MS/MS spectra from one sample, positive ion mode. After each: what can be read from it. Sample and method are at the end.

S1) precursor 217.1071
mass_to_charge: 50.9938 abundance: 14
mass_to_charge: 89.0602 abundance: 81 id: C4H9O2+
mass_to_charge: 92.0184 abundance: 14
mass_to_charge: 111.0444 abundance: 203 id: C6H7O2+
mass_to_charge: 129.0549 abundance: 113 id: C6H9O3+ (C4H8O2 lost)
mass_to_charge: 155.0704 abundance: 358 id: C8H11O3+ (C2H6O2 lost)
mass_to_charge: 173.0810 abundance: 760 id: C8H13O4+ (C2H4O lost)
mass_to_charge: 199.0962 abundance: 40 id: C10H15O4+ (H2O lost)
mass_to_charge: 217.1072 abundance: 999 id: C10H17O5+ precursor
ID: [M+H]+ of C10H16O5; best candidate, uncertain: Lactone G (AA-DEG), O=C1CCCCC(=O)OCCOCCO1. This scan alone may not settle the call. Observed at 16.1 min.
Possible structures for C10H16O5 [M+H]+ (probability): Lactone G (AA-DEG), O=C1CCCCC(=O)OCCOCCO1, p=0.58 | not listed, p=0.42

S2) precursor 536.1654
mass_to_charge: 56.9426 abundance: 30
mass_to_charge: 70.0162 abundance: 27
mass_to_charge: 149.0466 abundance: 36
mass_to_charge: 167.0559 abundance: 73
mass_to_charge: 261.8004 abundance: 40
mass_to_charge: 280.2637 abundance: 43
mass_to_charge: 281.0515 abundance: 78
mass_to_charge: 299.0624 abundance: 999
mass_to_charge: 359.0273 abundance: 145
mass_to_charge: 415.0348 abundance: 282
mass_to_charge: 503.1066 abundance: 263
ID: Reads as siloxane background ion. Observed at 16.6 min.

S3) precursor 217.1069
mass_to_charge: 89.0604 abundance: 83 id: C4H9O2+
mass_to_charge: 111.0445 abundance: 241 id: C6H7O2+
mass_to_charge: 129.0547 abundance: 105 id: C6H9O3+ (C4H8O2 lost)
mass_to_charge: 155.0704 abundance: 426 id: C8H11O3+ (C2H6O2 lost)
mass_to_charge: 173.0813 abundance: 744 id: C8H13O4+ (C2H4O lost)
mass_to_charge: 199.0966 abundance: 99 id: C10H15O4+ (H2O lost)
mass_to_charge: 217.1072 abundance: 999 id: C10H17O5+ precursor
ID: [M+H]+ of C10H16O5; best candidate, uncertain: Lactone G (AA-DEG), O=C1CCCCC(=O)OCCOCCO1. This scan alone may not settle the call. Observed at 16.6 min.
Possible structures for C10H16O5 [M+H]+ (probability): Lactone G (AA-DEG), O=C1CCCCC(=O)OCCOCCO1, p=0.58 | not listed, p=0.42

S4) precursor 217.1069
mass_to_charge: 67.0697 abundance: 22
mass_to_charge: 71.9234 abundance: 19
mass_to_charge: 89.0604 abundance: 51 id: C4H9O2+
mass_to_charge: 96.1138 abundance: 21
mass_to_charge: 101.0600 abundance: 30
mass_to_charge: 111.0445 abundance: 195 id: C6H7O2+
mass_to_charge: 129.0549 abundance: 132 id: C6H9O3+ (C4H8O2 lost)
mass_to_charge: 155.0704 abundance: 447 id: C8H11O3+ (C2H6O2 lost)
mass_to_charge: 173.0810 abundance: 824 id: C8H13O4+ (C2H4O lost)
mass_to_charge: 199.0968 abundance: 109 id: C10H15O4+ (H2O lost)
mass_to_charge: 217.1073 abundance: 999 id: C10H17O5+ precursor
ID: [M+H]+ of C10H16O5; best candidate, uncertain: Lactone G (AA-DEG), O=C1CCCCC(=O)OCCOCCO1. This scan alone may not settle the call. Observed at 16.3 min.
Possible structures for C10H16O5 [M+H]+ (probability): Lactone G (AA-DEG), O=C1CCCCC(=O)OCCOCCO1, p=0.58 | not listed, p=0.42

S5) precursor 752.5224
mass_to_charge: 70.9858 abundance: 55
mass_to_charge: 70.9902 abundance: 116
mass_to_charge: 81.0706 abundance: 17
mass_to_charge: 93.0705 abundance: 13
mass_to_charge: 119.0860 abundance: 18
mass_to_charge: 121.1020 abundance: 14
mass_to_charge: 130.8263 abundance: 13
mass_to_charge: 169.0261 abundance: 117 id: C4H10O5P+
mass_to_charge: 184.0735 abundance: 458
mass_to_charge: 185.0797 abundance: 15
mass_to_charge: 203.1803 abundance: 26
mass_to_charge: 245.2277 abundance: 22
mass_to_charge: 263.2374 abundance: 21
mass_to_charge: 269.2272 abundance: 69 id: C20H29+
mass_to_charge: 275.7276 abundance: 14
mass_to_charge: 287.2377 abundance: 68 id: C20H31O+
mass_to_charge: 337.2738 abundance: 353 id: C21H37O3+
mass_to_charge: 361.2738 abundance: 55 id: C23H37O3+
mass_to_charge: 442.0022 abundance: 13
mass_to_charge: 571.8484 abundance: 14
mass_to_charge: 623.5038 abundance: 999
mass_to_charge: 723.6421 abundance: 14
ID: [M+H]+ of C42H74NO8P; a weak lead is PE-NMe(18:3(9Z,12Z,15Z)/18:2(9Z,12Z)), CCC=CCC=CCC=CCCCCCCCC(=O)OCC(COP(=O)(O)OCCNC)OC(=O)CCCCCCCC=CCC=CCCCCC or something close to it. Likely class: Glycerophospholipids. Observed at 16.4 min.

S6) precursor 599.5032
mass_to_charge: 57.0709 abundance: 58 id: C4H9+
mass_to_charge: 67.0551 abundance: 51 id: C5H7+
mass_to_charge: 71.0865 abundance: 59 id: C5H11+
mass_to_charge: 81.0706 abundance: 102 id: C6H9+
mass_to_charge: 83.0863 abundance: 58 id: C6H11+
mass_to_charge: 85.1019 abundance: 53 id: C6H13+
mass_to_charge: 91.0547 abundance: 73 id: C7H7+
mass_to_charge: 93.0704 abundance: 46 id: C7H9+
mass_to_charge: 95.0862 abundance: 128 id: C7H11+
mass_to_charge: 105.0704 abundance: 50 id: C8H9+
mass_to_charge: 107.0862 abundance: 43 id: C8H11+
mass_to_charge: 109.1016 abundance: 87 id: C8H13+
mass_to_charge: 119.0859 abundance: 95 id: C9H11+
mass_to_charge: 121.1018 abundance: 47 id: C9H13+
mass_to_charge: 123.1171 abundance: 50 id: C9H15+
mass_to_charge: 133.1015 abundance: 54 id: C10H13+
mass_to_charge: 203.1798 abundance: 154 id: C15H23+
mass_to_charge: 239.2368 abundance: 87 id: C16H31O+
mass_to_charge: 269.2264 abundance: 49 id: C20H29+
mass_to_charge: 313.2739 abundance: 893 id: C19H37O3+
mass_to_charge: 367.2834 abundance: 47 id: C22H39O4+
mass_to_charge: 599.5039 abundance: 999 id: C39H67O4+ precursor
ID: Tentative composition C39H67O4+. Likely class: Glycerolipids. Observed at 16.5 min.

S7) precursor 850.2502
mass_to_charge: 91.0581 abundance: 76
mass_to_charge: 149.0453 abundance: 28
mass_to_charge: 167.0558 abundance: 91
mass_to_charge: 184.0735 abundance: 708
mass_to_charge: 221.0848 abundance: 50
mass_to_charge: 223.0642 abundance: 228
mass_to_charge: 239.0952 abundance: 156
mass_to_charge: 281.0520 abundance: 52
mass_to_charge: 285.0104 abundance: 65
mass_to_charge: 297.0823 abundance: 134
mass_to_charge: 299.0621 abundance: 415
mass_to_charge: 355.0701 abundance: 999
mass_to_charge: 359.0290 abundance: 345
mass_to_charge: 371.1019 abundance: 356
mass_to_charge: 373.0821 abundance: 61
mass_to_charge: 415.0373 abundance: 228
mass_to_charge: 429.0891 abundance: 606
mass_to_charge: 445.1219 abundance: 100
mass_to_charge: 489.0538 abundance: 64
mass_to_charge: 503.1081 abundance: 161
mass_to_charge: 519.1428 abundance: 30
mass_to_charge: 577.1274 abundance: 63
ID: Reads as siloxane background ion. Observed at 16.7 min.

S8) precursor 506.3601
mass_to_charge: 144.1390 abundance: 34
mass_to_charge: 168.1386 abundance: 17
mass_to_charge: 247.2433 abundance: 18
mass_to_charge: 264.2688 abundance: 999 id: C18H34N+
mass_to_charge: 390.3736 abundance: 336
mass_to_charge: 408.3835 abundance: 264 id: C26H50NO2+ (H3PO4 lost)
mass_to_charge: 488.3505 abundance: 278 id: C26H51NO5P+ (H2O lost)
ID: Probably CerP 26:1;O2, C26H52NO6P, as [M+H]+. Observed at 16.2 min.

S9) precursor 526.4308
mass_to_charge: 59.9200 abundance: 26
mass_to_charge: 70.9609 abundance: 105
mass_to_charge: 70.9651 abundance: 407
mass_to_charge: 89.0603 abundance: 249
mass_to_charge: 133.0860 abundance: 480
mass_to_charge: 165.0432 abundance: 37
mass_to_charge: 177.1128 abundance: 197
mass_to_charge: 327.2013 abundance: 999 id: C14H31O8+
mass_to_charge: 367.2027 abundance: 38
mass_to_charge: 385.2743 abundance: 590
ID: Likely formula C27H56O8 ([M+NH4]+, ion C27H60NO8+). This scan alone may not settle the call. Observed at 16.5 min.
Possible structures for C27H56O8 [M+NH4]+ (probability): CCCCCCCCCCCC(C)OCCOCCOCCOCCOCCOCCOCCO (in silico), p=0.06 | CCCCCCCCCCCCCOCCOCCOCCOCCOCCOCCOCCO, p=0.05 | not listed, p=0.89

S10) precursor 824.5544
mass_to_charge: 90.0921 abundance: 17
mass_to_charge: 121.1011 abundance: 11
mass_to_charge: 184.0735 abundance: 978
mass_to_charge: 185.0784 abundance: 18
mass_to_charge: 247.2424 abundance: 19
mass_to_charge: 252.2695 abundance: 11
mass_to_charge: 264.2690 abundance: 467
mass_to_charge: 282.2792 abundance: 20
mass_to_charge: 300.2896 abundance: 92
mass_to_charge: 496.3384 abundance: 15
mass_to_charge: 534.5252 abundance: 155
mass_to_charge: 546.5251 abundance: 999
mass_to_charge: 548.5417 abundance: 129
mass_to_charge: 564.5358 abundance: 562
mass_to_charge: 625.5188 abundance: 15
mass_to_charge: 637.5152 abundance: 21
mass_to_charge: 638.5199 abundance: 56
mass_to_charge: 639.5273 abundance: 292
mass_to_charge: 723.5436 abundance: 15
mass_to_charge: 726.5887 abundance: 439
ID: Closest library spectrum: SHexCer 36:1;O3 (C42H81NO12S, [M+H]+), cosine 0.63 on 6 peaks; too weak to name it. Observed at 16.8 min.

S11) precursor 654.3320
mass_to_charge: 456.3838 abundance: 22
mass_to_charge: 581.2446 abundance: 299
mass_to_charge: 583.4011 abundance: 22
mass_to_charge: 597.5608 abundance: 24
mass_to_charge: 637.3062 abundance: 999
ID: Mass differences fit NH3 to 637.3062. Observed at 16.9 min.

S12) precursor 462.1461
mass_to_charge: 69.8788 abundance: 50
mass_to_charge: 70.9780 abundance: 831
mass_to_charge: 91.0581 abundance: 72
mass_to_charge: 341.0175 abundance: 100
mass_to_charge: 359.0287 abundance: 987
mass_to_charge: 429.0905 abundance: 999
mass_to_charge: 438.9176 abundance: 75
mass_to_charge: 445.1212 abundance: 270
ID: Reads as siloxane background ion. Observed at 16.8 min.

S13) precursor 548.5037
mass_to_charge: 50.9973 abundance: 55
mass_to_charge: 91.0581 abundance: 99
mass_to_charge: 107.0499 abundance: 408 id: C7H7O+
mass_to_charge: 114.8709 abundance: 76
mass_to_charge: 149.0601 abundance: 999 id: C9H9O2+
mass_to_charge: 167.0573 abundance: 87
mass_to_charge: 167.0709 abundance: 393 id: C9H11O3+
mass_to_charge: 243.7428 abundance: 71
mass_to_charge: 419.3522 abundance: 655 id: C27H47O3+
mass_to_charge: 460.9514 abundance: 421
mass_to_charge: 478.9619 abundance: 165
ID: [M+NH4]+ of C35H62O3; probably Irganox 1076, CCCCCCCCCCCCCCCCCCOC(=O)CCc1cc(C(C)(C)C)c(O)c(C(C)(C)C)c1 or a near isomer. Likely class: Fatty Acyls. Observed at 16.1 min.
Possible structures for C35H62O3 [M+NH4]+ (probability): Irganox 1076, CCCCCCCCCCCCCCCCCCOC(=O)CCc1cc(C(C)(C)C)c(O)c(C(C)(C)C)c1, p=0.27 | octadecyl 3-(2,3-ditert-butyl-4-hydroxyphenyl)propanoate, CCCCCCCCCCCCCCCCCCOC(=O)CCc1ccc(O)c(C(C)(C)C)c1C(C)(C)C, p=0.06 | octadecyl 3-(2,6-ditert-butyl-4-hydroxyphenyl)propanoate, CCCCCCCCCCCCCCCCCCOC(=O)CCc1c(C(C)(C)C)cc(O)cc1C(C)(C)C, p=0.03 | not listed, p=0.64

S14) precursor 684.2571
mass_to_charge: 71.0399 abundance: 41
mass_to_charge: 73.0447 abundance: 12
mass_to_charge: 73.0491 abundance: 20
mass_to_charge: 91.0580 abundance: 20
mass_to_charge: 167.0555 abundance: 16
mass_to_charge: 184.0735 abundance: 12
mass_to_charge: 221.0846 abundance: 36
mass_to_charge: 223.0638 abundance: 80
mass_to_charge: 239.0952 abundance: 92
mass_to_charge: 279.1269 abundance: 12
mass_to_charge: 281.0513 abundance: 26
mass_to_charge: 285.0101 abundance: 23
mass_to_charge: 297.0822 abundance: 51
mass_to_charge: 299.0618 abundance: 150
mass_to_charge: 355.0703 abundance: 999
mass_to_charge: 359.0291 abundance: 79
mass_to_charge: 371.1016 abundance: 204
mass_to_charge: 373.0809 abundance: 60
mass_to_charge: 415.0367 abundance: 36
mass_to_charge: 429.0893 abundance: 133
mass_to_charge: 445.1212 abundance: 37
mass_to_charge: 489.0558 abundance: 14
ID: Reads as siloxane background ion. Observed at 16.7 min.

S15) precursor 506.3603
mass_to_charge: 168.1390 abundance: 21
mass_to_charge: 247.2427 abundance: 19
mass_to_charge: 264.2689 abundance: 999 id: C18H34N+
mass_to_charge: 302.0626 abundance: 10
mass_to_charge: 361.8267 abundance: 10
mass_to_charge: 390.3736 abundance: 332
mass_to_charge: 408.3838 abundance: 270 id: C26H50NO2+ (H3PO4 lost)
mass_to_charge: 418.0341 abundance: 32
mass_to_charge: 488.3510 abundance: 257 id: C26H51NO5P+ (H2O lost)
ID: Probably CerP 26:1;O2, C26H52NO6P, as [M+H]+. Observed at 16.6 min.

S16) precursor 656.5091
mass_to_charge: 184.0735 abundance: 19
mass_to_charge: 207.0654 abundance: 18
mass_to_charge: 225.0760 abundance: 999 id: C11H13O5+
mass_to_charge: 243.0868 abundance: 165 id: C11H15O6+
mass_to_charge: 253.0710 abundance: 40
mass_to_charge: 267.0866 abundance: 12
mass_to_charge: 337.2011 abundance: 339 id: C19H29O5+
mass_to_charge: 355.2112 abundance: 139 id: C19H31O6+
mass_to_charge: 467.3346 abundance: 69
mass_to_charge: 639.3048 abundance: 17
ID: Likely formula C37H66O8 ([M+NH4]+, ion C37H70NO8+). Observed at 16.6 min.

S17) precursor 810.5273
mass_to_charge: 71.0063 abundance: 157
mass_to_charge: 71.0108 abundance: 35
mass_to_charge: 81.0709 abundance: 26
mass_to_charge: 95.0865 abundance: 51 id: C7H11+
mass_to_charge: 105.0709 abundance: 57 id: C8H9+
mass_to_charge: 119.0863 abundance: 33
mass_to_charge: 131.0862 abundance: 27
mass_to_charge: 145.1015 abundance: 23
mass_to_charge: 173.1324 abundance: 22
mass_to_charge: 184.0736 abundance: 726
mass_to_charge: 187.1483 abundance: 26
mass_to_charge: 203.1805 abundance: 109 id: C15H23+
mass_to_charge: 339.2909 abundance: 74 id: C21H39O3+
mass_to_charge: 340.2930 abundance: 128
mass_to_charge: 341.2971 abundance: 87
mass_to_charge: 385.2744 abundance: 314 id: C25H37O3+
mass_to_charge: 623.5017 abundance: 24
mass_to_charge: 625.5167 abundance: 92
mass_to_charge: 626.5204 abundance: 128
mass_to_charge: 627.4261 abundance: 28
mass_to_charge: 627.5267 abundance: 854
mass_to_charge: 671.5041 abundance: 999
ID: Likely formula C44H76NO10P ([M+H]+, ion C44H77NO10P+). Likely class: Glycerophospholipids. Observed at 16.6 min.

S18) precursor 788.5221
mass_to_charge: 67.0551 abundance: 15
mass_to_charge: 81.0709 abundance: 16
mass_to_charge: 86.0607 abundance: 39
mass_to_charge: 93.0704 abundance: 12
mass_to_charge: 95.0863 abundance: 14
mass_to_charge: 109.1015 abundance: 15
mass_to_charge: 119.0862 abundance: 15
mass_to_charge: 133.1015 abundance: 14
mass_to_charge: 145.1021 abundance: 13
mass_to_charge: 184.0736 abundance: 451
mass_to_charge: 308.2955 abundance: 15
mass_to_charge: 339.2895 abundance: 19
mass_to_charge: 568.6039 abundance: 12
mass_to_charge: 601.5195 abundance: 897 id: C39H69O4+
mass_to_charge: 621.4852 abundance: 19
mass_to_charge: 647.4993 abundance: 68
mass_to_charge: 648.5115 abundance: 108 id: C39H71NO4P+
mass_to_charge: 649.5114 abundance: 999
mass_to_charge: 723.5272 abundance: 14
ID: Tentative composition C45H75NO8P+. Likely class: Glycerophospholipids. Observed at 16.8 min.

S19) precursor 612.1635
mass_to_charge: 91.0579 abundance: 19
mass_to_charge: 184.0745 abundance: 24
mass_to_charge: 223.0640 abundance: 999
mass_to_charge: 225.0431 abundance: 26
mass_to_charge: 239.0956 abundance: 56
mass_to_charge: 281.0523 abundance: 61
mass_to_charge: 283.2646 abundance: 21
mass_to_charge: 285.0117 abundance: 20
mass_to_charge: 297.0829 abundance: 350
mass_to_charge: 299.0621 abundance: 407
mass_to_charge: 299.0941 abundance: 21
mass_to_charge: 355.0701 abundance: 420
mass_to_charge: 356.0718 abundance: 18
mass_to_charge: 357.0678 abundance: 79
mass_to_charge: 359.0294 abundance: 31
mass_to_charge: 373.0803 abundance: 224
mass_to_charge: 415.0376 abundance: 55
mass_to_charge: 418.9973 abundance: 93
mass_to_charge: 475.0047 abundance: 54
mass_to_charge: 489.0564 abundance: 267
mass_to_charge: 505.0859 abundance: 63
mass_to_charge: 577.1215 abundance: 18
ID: Reads as siloxane background ion. This scan alone may not settle the call. Observed at 16.0 min.

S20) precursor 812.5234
mass_to_charge: 79.0553 abundance: 21
mass_to_charge: 81.0708 abundance: 28
mass_to_charge: 93.0707 abundance: 22
mass_to_charge: 95.0864 abundance: 26
mass_to_charge: 105.0708 abundance: 24
mass_to_charge: 107.0865 abundance: 25
mass_to_charge: 119.0862 abundance: 32
mass_to_charge: 133.1021 abundance: 26
mass_to_charge: 184.0736 abundance: 345
mass_to_charge: 203.1801 abundance: 66 id: C15H23+
mass_to_charge: 269.2264 abundance: 45 id: C20H29+
mass_to_charge: 313.2747 abundance: 50 id: C19H37O3+
mass_to_charge: 339.2899 abundance: 306 id: C21H39O3+
mass_to_charge: 361.2740 abundance: 30
mass_to_charge: 385.2724 abundance: 58
mass_to_charge: 386.2775 abundance: 101
mass_to_charge: 387.2812 abundance: 64
mass_to_charge: 599.5040 abundance: 143 id: C39H67O4+
mass_to_charge: 625.5198 abundance: 999 id: C41H69O4+
mass_to_charge: 671.5007 abundance: 47
mass_to_charge: 672.5076 abundance: 74
mass_to_charge: 673.5113 abundance: 599
ID: Tentative composition C47H75NO8P+. Observed at 16.6 min.

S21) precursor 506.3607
mass_to_charge: 144.1387 abundance: 15
mass_to_charge: 168.1384 abundance: 11
mass_to_charge: 264.2688 abundance: 999 id: C18H34N+
mass_to_charge: 390.3733 abundance: 319
mass_to_charge: 408.3834 abundance: 254 id: C26H50NO2+ (H3PO4 lost)
mass_to_charge: 488.3508 abundance: 253 id: C26H51NO5P+ (H2O lost)
ID: Probably CerP 26:1;O2, C26H52NO6P, as [M+H]+. Observed at 16.1 min.

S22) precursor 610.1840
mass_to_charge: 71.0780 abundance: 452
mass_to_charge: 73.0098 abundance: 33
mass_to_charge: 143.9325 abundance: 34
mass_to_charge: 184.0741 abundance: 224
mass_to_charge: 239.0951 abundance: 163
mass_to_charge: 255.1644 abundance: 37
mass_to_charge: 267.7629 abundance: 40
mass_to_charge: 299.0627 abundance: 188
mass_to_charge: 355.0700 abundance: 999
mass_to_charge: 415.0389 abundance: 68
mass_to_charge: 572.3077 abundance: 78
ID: Reads as siloxane background ion. This scan alone may not settle the call. Observed at 16.1 min.

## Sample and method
Organism: Mus musculus
Mass spectrometer: Q Exactive
Preparation in this study: Mouse whole brain chloroform lipid extract diluted 3x; reverse phase LC, Q Exactive, positive electrospray, MS/MS with inclusion list at several collision energies.
Sample: extract: chloroform lipid extract, 3x diluted; genotype: wild type; material: whole brain
Project: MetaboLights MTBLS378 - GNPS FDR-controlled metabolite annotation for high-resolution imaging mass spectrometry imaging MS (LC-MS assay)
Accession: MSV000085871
